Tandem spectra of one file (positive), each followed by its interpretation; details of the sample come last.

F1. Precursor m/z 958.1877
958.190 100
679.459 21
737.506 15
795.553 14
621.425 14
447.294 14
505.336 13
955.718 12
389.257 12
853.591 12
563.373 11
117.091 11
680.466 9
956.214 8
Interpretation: Fragments with one fitting formula: 117.091 C6H13O2+. Retention time: 9.7 min.

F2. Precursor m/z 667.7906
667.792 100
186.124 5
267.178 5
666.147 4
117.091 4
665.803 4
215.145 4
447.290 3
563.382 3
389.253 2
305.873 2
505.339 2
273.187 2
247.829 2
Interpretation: Reads as inorganic or metal-containing ion. A better scan would help confirm this. Retention time: 10.0 min.

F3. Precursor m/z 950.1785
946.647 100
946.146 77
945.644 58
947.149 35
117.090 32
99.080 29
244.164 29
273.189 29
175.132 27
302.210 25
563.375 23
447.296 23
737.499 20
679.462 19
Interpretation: Fragments with one fitting formula: 99.080 C6H11O+. Retention time: 9.7 min.

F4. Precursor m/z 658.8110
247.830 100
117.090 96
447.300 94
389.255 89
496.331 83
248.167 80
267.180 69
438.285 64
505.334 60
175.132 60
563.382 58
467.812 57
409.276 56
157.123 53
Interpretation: Fragments with one fitting formula: 157.123 C9H17O2+. Retention time: 10.0 min.

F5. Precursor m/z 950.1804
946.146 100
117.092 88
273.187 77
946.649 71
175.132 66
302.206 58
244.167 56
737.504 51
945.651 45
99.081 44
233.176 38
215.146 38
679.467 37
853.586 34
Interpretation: Unknown. Retention time: 9.8 min.

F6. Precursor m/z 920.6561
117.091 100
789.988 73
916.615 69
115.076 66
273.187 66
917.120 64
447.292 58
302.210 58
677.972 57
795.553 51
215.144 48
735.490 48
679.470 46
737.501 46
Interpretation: Fragments with one fitting formula: 117.091 C6H13O2+, 115.076 C6H11O2+. Retention time: 9.5 min.

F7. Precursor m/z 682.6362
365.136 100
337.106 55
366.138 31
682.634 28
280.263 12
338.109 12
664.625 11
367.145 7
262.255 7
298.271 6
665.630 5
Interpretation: The ion is C42H84NO5+. Retention time: 9.7 min.

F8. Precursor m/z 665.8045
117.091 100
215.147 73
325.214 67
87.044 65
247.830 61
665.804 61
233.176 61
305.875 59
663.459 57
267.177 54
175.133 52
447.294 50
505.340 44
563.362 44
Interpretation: Reads as inorganic or metal-containing ion. A better scan would help confirm this. Retention time: 9.9 min.

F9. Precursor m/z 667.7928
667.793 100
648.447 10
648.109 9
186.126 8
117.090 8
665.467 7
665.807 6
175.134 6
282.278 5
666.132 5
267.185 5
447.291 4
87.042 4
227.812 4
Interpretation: Reads as inorganic or metal-containing ion. A better scan would help confirm this. Retention time: 9.9 min.

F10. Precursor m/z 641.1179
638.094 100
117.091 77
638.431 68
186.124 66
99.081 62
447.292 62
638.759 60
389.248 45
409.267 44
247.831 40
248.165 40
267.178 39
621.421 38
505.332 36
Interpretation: Fragments with one fitting formula: 117.091 C6H13O2+. Retention time: 9.7 min.

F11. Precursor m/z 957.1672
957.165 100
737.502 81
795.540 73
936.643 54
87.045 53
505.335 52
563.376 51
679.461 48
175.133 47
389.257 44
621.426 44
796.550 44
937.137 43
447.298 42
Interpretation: Fragments with one fitting formula: 87.045 C4H7O2+. Retention time: 9.9 min.

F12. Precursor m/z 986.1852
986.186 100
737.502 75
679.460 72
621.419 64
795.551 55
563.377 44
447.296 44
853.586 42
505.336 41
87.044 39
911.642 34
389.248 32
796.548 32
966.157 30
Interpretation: Fragments with one fitting formula: 87.044 C4H7O2+. Retention time: 10.0 min.

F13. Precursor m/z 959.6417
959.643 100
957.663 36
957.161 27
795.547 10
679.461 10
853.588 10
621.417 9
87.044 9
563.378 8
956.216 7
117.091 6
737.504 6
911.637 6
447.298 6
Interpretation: Precursor loses CH4S to 911.637. Fragments with one fitting formula: 117.091 C6H13O2+, 87.044 C4H7O2+. Retention time: 9.8 min.

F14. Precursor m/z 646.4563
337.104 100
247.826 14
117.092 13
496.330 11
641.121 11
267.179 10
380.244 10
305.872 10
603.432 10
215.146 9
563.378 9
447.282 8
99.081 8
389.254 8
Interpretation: Fragments with one fitting formula: 117.092 C6H13O2+, 99.081 C6H11O+. Retention time: 9.7 min.

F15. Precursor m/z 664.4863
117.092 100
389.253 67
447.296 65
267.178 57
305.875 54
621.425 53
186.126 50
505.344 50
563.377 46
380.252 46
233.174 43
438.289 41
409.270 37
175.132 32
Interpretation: Fragments with one fitting formula: 117.092 C6H13O2+. Retention time: 9.9 min.

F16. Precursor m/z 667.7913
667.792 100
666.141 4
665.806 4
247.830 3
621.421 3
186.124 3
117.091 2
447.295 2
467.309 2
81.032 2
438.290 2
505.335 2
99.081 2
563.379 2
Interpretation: Reads as inorganic or metal-containing ion. A better scan would help confirm this. Retention time: 10.0 min.

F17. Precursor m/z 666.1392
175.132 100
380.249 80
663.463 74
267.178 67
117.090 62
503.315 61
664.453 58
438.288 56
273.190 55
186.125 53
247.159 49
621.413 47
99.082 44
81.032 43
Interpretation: Reads as inorganic or metal-containing ion. A better scan would help confirm this. Retention time: 9.9 min.

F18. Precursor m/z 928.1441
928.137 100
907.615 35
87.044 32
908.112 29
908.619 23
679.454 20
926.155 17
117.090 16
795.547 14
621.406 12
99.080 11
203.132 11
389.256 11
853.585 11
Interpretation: Fragments with one fitting formula: 99.080 C6H11O+, 87.044 C4H7O2+. Retention time: 9.7 min.

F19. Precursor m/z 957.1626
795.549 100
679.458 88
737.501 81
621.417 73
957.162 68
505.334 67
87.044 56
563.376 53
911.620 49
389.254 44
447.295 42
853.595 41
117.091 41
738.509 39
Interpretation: Fragments with one fitting formula: 117.091 C6H13O2+, 87.044 C4H7O2+. Retention time: 9.8 min.

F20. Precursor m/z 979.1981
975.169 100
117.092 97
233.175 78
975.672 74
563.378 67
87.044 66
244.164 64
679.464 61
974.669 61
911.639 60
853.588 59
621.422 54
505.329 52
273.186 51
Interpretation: Fragments with one fitting formula: 87.044 C4H7O2+. Retention time: 10.0 min.

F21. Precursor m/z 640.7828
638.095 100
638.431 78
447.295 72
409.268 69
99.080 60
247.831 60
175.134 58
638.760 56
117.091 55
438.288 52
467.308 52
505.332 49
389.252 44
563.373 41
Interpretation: Fragments with one fitting formula: 117.091 C6H13O2+, 99.080 C6H11O+. Retention time: 9.7 min.

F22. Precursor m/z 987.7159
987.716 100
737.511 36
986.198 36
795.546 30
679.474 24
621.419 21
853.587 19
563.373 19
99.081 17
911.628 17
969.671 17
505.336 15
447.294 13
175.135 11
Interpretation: Fragments with one fitting formula: 99.081 C6H11O+. Retention time: 9.9 min.

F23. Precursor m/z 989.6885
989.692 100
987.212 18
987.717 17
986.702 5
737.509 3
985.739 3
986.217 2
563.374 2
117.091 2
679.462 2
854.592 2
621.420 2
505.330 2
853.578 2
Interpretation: Fragments with one fitting formula: 117.091 C6H13O2+. Retention time: 9.9 min.

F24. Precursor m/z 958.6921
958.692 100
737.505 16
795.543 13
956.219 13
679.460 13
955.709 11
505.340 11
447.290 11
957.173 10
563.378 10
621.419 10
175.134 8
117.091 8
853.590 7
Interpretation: Fragments with one fitting formula: 117.091 C6H13O2+. Retention time: 9.7 min.

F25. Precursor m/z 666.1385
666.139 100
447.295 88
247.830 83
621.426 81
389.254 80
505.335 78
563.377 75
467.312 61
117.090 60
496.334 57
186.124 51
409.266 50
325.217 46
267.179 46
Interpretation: Reads as inorganic or metal-containing ion. A better scan would help confirm this. Retention time: 10.0 min.

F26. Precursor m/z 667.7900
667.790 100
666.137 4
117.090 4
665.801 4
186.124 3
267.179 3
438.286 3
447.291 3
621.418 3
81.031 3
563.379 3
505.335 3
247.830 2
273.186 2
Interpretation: Reads as inorganic or metal-containing ion. A better scan would help confirm this. Retention time: 10.0 min.

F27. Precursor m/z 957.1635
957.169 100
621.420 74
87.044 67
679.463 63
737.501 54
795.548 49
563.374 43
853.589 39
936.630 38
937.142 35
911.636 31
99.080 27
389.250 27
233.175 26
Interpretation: Fragments with one fitting formula: 99.080 C6H11O+, 87.044 C4H7O2+. Retention time: 9.8 min.

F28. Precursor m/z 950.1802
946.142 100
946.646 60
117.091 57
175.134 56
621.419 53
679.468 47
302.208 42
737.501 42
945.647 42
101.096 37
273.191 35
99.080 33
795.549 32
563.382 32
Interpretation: Fragments with one fitting formula: 117.091 C6H13O2+, 101.096 C6H13O+, 99.080 C6H11O+. Retention time: 9.7 min.

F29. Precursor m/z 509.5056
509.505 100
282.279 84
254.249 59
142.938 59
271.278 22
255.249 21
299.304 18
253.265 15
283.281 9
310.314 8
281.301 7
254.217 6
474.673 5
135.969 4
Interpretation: Ion formula probably C32H65N2O2+. A better scan would help confirm this. Retention time: 9.7 min.

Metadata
Organism: Homo sapiens
Instrument: maXis
Sample metadata: material: feces
Project: Danone fermentation study
